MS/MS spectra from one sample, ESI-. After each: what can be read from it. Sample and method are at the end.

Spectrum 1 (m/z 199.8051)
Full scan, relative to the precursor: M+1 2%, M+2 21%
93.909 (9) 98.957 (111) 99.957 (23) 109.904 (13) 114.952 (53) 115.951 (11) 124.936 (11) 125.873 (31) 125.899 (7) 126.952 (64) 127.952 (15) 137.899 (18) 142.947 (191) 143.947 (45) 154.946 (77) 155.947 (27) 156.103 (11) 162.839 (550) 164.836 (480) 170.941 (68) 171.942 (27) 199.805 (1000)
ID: Reads as inorganic or metal-containing ion. RT 19 s. CE 30.

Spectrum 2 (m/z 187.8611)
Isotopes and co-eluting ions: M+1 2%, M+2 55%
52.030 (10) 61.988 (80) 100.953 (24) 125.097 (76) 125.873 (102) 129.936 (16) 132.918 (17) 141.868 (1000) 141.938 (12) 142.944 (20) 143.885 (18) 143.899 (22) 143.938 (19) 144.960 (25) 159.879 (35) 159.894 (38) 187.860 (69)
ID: Reads as inorganic or metal-containing ion. RT 19 s. CE 30.

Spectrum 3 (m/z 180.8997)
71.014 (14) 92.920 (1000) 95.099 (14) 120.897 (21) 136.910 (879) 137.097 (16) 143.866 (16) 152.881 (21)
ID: Reads as inorganic or metal-containing ion. RT 20 s. CE 30.

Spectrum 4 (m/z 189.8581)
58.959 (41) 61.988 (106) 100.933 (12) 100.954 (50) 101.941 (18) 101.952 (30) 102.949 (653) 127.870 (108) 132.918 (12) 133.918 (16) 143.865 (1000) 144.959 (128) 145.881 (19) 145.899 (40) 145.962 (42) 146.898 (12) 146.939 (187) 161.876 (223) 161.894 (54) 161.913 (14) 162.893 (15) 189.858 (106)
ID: Reads as inorganic or metal-containing ion. RT 20 s. CE 30.

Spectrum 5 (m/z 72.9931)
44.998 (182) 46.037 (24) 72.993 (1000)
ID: The ion is C2HO3-. RT 21 s. CE 30.
Assigned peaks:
44.998: CHO2-
72.993: C2HO3- precursor

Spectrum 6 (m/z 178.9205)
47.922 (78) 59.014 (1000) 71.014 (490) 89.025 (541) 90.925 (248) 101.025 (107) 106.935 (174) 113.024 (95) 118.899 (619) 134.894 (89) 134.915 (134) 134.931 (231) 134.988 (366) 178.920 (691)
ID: Neutral losses: C2H4O2 to 118.899. No formula scored well. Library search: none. The spectrum may be mixed. RT 23 s. CE 30.

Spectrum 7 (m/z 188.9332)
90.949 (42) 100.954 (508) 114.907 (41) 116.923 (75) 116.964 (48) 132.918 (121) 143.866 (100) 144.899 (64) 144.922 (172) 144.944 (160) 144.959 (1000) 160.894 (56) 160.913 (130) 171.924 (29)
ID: Reads as inorganic or metal-containing ion. The spectrum may be mixed. RT 24 s. CE 30.

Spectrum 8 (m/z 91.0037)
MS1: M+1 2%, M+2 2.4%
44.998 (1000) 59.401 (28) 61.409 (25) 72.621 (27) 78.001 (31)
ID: The ion is C2H3O4-. A better scan would help confirm this. RT 24 s. CE 30.
Assigned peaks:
44.998: CHO2-

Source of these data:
Organism or sample type: Lacticaseibacillus casei
Instrument: Thermo Orbitrap Exploris 120
This injection: medium: MRS; material: bacterial cells; treatment: hydrogen peroxide oxidative stress; method: negative ion mode, reversed phase; genotype: wild type; time: 2 hours; dose: 1.5 mM
Study: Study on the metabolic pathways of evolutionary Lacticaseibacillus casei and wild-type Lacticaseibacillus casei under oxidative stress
